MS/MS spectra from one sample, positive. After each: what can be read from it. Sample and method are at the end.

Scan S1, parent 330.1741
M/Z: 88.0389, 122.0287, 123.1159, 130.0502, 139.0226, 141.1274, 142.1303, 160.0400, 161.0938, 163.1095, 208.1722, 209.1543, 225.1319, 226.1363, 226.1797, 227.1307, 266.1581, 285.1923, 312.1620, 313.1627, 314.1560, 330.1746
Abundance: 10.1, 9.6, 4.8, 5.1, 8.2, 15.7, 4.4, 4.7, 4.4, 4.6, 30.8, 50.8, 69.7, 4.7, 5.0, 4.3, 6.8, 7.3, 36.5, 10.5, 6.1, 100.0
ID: Likely formula C16H27NO4S ([M+H]+, ion C16H28NO4S+). Likely class: Carboxylic acids and derivatives. (p = 0.88). Retention 297 s.
Peak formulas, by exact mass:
  m/z 88.0389 C3H6NO2+
  m/z 123.1159 C9H15+
  m/z 130.0502 C5H8NO3+
  m/z 139.0226 C7H7OS+
  m/z 141.1274 C9H17O+
  m/z 160.0400 C9H6NO2+
  m/z 209.1543 C13H21O2+
  m/z 225.1319 C13H21OS+
  m/z 226.1797 C13H24NO2+
  m/z 266.1581 C15H24NOS+ (loss of CH2O2 + H2O)
  m/z 312.1620 C16H26NO3S+ (loss of H2O)

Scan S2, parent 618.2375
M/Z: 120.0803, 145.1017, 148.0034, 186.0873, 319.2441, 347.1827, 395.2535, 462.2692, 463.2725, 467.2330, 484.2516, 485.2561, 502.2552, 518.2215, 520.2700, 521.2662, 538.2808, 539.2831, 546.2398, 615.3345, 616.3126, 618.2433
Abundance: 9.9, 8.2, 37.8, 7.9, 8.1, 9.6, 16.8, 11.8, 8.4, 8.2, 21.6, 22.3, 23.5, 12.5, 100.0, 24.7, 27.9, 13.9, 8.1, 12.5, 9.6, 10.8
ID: Tentatively 3-Sulfocholyltaurine, CC(CCC(=O)NCCS(=O)(=O)O)C1CCC2C3C(O)CC4CC(OS(=O)(=O)O)CCC4(C)C3CC(O)C12C or a related isomer (C26H45NO10S2, [M+Na]+). Likely class: Steroids and steroid derivatives. (p = 0.51). Retention 292 s.
Possible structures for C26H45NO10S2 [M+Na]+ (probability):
  0.21 3-Sulfocholyltaurine, CC(CCC(=O)NCCS(=O)(=O)O)C1CCC2C3C(O)CC4CC(OS(=O)(=O)O)CCC4(C)C3CC(O)C12C
  0.04 CC(CCC(=O)NCCS(=O)(=O)O)C1CCC2C3C(OS(=O)(=O)O)CC4CC(O)CCC4(C)C3CC(O)C12C
  0.03 CC(CCC(=O)NCCS(=O)(=O)O)C1CCC2C3C(O)CC4CC(O)CCC4(C)C3CC(OS(=O)(=O)O)C12C (in silico)
  0.72 other
Peak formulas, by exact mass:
  m/z 120.0803 C8H10N+
  m/z 145.1017 C11H13+
  m/z 186.0873 C10H13NNaO+
  m/z 520.2700 C26H43NNaO6S+ (loss of H2O4S)
  m/z 538.2808 C26H45NNaO7S+ (loss of SO3)
  m/z 618.2433 precursor

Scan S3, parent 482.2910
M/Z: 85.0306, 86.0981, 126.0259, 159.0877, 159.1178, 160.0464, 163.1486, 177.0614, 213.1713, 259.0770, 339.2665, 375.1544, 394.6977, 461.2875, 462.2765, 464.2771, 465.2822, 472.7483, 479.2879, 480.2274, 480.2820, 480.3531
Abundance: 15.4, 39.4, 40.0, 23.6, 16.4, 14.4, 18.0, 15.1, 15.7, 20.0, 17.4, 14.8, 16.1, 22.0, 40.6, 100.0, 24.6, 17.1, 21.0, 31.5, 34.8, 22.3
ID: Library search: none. No formula scored well. Losses from the precursor: H2O to 464.2771. Small ions: 163.1486 C12H19+, 86.0981 C5H12N+. Retention 302 s.

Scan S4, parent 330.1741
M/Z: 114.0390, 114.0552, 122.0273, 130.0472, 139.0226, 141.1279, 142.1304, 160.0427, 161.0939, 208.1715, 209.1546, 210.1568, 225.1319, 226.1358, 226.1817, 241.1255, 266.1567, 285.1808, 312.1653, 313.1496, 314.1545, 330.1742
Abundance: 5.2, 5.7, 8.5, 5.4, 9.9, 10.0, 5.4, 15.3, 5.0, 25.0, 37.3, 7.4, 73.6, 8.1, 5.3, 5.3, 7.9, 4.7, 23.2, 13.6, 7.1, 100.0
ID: Likely formula C16H27NO4S ([M+H]+, ion C16H28NO4S+). Likely class: Carboxylic acids and derivatives. (p = 0.89). Retention 298 s.
Peak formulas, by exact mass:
  m/z 114.0552 C5H8NO2+
  m/z 122.0273 C3H8NO2S+
  m/z 139.0226 C7H7OS+
  m/z 141.1279 C9H17O+
  m/z 160.0427 C6H10NO2S+
  m/z 208.1715 C13H22NO+
  m/z 209.1546 C13H21O2+
  m/z 225.1319 C13H21OS+
  m/z 226.1817 C13H24NO2+
  m/z 241.1255 C13H21O2S+ (loss of C3H7NO2)
  m/z 266.1567 C15H24NOS+ (loss of CH2O2 + H2O)
  m/z 312.1653 C16H26NO3S+ (loss of H2O)
  m/z 313.1496 C16H25O4S+ (loss of NH3)
  m/z 330.1742 precursor

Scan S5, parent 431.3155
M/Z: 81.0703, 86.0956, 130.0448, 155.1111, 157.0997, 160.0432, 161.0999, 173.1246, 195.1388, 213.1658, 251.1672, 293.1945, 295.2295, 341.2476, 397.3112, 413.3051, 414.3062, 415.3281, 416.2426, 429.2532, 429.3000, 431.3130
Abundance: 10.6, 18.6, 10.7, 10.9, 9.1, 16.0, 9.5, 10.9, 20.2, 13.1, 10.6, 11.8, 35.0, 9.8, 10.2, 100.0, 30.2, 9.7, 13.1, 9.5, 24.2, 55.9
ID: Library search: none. No formula scored well. Losses from the precursor: H2O to 413.3051. Small ions: 86.0956 C5H12N+, 81.0703 C6H9+. Retention 298 s.

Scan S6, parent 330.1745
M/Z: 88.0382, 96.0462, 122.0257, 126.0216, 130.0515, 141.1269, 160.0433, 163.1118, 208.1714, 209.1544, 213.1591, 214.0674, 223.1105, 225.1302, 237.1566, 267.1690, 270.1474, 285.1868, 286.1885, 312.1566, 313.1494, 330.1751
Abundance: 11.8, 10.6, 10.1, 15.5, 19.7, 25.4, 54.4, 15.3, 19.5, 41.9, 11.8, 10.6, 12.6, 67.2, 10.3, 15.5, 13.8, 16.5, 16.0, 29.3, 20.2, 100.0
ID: Ion formula probably C16H28NO4S+. A better scan would help confirm this. (p = 0.71). Retention 295 s.
Peak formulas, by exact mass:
  m/z 88.0382 C3H6NO2+
  m/z 122.0257 C3H8NO2S+
  m/z 126.0216 C2H8NO3S+
  m/z 130.0515 C5H8NO3+
  m/z 141.1269 C9H17O+
  m/z 160.0433 C6H10NO2S+
  m/z 163.1118 C11H15O+
  m/z 208.1714 C13H22NO+
  m/z 209.1544 C13H21O2+
  m/z 214.0674 C13H12NS+
  m/z 225.1302 C13H21OS+
  m/z 313.1494 C16H25O4S+ (loss of NH3)
  m/z 330.1751 precursor

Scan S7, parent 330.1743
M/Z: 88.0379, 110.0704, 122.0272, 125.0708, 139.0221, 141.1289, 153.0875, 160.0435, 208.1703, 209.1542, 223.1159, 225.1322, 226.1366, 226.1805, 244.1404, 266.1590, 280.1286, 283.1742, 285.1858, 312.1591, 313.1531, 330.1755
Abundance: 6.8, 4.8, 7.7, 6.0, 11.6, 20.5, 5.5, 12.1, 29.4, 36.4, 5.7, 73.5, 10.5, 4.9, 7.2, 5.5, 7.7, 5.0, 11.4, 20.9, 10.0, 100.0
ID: Likely formula C16H27NO4S ([M+H]+, ion C16H28NO4S+). Likely class: Carboxylic acids and derivatives. (p = 0.88). Retention 296 s.
Peak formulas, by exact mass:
  m/z 88.0379 C3H6NO2+
  m/z 122.0272 C3H8NO2S+
  m/z 139.0221 C7H7OS+
  m/z 141.1289 C9H17O+
  m/z 160.0435 C6H10NO2S+
  m/z 208.1703 C13H22NO+
  m/z 209.1542 C13H21O2+
  m/z 223.1159 C13H19OS+
  m/z 225.1322 C13H21OS+
  m/z 226.1805 C13H24NO2+
  m/z 266.1590 C15H24NOS+ (loss of CH2O2 + H2O)
  m/z 312.1591 C16H26NO3S+ (loss of H2O)
  m/z 330.1755 precursor

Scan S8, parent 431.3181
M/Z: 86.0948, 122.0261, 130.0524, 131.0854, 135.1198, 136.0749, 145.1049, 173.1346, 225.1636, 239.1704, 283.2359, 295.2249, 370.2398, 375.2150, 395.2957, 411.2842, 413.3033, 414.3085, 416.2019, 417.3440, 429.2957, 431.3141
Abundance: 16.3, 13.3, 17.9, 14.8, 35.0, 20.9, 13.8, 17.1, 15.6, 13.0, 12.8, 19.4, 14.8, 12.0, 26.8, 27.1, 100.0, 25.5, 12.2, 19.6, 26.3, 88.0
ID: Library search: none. No formula scored well. Losses from the precursor: 2 H2O to 395.2957. Small ions: 86.0948 C5H12N+. Retention 296 s.

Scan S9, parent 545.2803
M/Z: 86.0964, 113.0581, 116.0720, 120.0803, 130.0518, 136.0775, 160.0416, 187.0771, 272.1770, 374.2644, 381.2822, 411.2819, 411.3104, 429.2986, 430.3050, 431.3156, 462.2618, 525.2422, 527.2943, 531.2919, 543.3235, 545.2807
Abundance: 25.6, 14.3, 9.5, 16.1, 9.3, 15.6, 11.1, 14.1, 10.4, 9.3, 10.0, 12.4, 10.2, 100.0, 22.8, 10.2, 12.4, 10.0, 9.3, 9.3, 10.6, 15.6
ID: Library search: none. No formula scored well. Small ions: 116.0720 C5H10NO2+, 86.0964 C5H12N+. Retention 295 s.

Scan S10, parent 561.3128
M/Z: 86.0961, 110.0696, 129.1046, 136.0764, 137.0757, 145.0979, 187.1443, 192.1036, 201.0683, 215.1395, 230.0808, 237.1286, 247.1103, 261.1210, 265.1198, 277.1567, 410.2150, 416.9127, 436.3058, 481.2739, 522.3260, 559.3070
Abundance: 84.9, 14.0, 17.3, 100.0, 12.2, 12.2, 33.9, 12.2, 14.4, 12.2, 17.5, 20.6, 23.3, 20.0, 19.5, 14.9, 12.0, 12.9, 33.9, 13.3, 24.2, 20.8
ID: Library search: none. Ranked ion formulas (unconfirmed): C25H45N4O10+, score 0.16. Small ions: 86.0961 C5H12N+. Retention 293 s.

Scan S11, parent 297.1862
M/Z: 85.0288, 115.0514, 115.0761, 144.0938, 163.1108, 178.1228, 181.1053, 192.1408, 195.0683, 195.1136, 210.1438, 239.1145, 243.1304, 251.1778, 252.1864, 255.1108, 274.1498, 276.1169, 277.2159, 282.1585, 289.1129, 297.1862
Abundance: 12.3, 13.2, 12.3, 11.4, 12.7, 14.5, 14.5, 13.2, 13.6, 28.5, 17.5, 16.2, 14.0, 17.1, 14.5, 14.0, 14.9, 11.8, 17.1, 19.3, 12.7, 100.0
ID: Composition C20H25O2+; not identified further. A better scan would help confirm this. Much of the strong signal is not assigned to this ion. Retention 299 s.

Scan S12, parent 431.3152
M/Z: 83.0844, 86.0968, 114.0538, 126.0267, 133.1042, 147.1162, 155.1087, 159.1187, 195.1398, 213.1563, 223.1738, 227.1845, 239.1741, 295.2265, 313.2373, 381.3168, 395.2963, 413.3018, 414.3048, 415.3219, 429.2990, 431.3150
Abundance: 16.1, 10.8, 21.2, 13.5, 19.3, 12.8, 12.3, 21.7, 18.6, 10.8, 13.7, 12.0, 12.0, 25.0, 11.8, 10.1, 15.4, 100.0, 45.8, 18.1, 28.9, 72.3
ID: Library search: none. No formula scored well. Losses from the precursor: H2O to 413.3018, 2 H2O to 395.2963. Small ions: 86.0968 C5H12N+, 83.0844 C6H11+. Retention 297 s.

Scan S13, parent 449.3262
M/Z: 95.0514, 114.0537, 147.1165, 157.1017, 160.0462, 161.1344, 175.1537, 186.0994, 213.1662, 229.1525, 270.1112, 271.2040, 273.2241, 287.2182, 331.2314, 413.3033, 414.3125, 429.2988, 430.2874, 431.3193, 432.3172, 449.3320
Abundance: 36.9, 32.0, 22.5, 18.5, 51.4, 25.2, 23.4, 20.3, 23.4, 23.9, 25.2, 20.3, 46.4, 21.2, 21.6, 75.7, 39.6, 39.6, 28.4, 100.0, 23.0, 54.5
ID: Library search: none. No formula scored well. Losses from the precursor: 2 H2O to 413.3033. Small ions: 157.1017 C12H13+. Retention 303 s.

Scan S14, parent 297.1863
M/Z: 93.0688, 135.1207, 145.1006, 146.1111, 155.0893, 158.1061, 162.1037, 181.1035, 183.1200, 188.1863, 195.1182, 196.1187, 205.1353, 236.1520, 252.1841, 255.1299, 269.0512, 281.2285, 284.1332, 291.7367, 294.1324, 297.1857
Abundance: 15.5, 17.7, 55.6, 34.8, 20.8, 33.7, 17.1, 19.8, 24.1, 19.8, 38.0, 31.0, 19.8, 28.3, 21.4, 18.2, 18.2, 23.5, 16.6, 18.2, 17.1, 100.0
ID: Ion formula probably C20H25O2+. A better scan would help confirm this. Much of the strong signal is not assigned to this ion. Retention 289 s.

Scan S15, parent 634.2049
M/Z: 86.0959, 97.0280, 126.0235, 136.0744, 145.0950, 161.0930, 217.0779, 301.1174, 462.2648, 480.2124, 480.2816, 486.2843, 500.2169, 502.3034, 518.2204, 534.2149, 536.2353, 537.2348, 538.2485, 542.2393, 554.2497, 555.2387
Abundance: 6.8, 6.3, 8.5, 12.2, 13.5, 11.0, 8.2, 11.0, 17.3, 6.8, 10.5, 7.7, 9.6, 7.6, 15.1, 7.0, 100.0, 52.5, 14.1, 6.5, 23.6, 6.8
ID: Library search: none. No formula scored well. Losses from the precursor: SO3 to 554.2497. Small ions: 86.0959 C5H12N+. Retention 293 s.

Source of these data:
Sample origin: Mus musculus
MS platform: maXis
Preparation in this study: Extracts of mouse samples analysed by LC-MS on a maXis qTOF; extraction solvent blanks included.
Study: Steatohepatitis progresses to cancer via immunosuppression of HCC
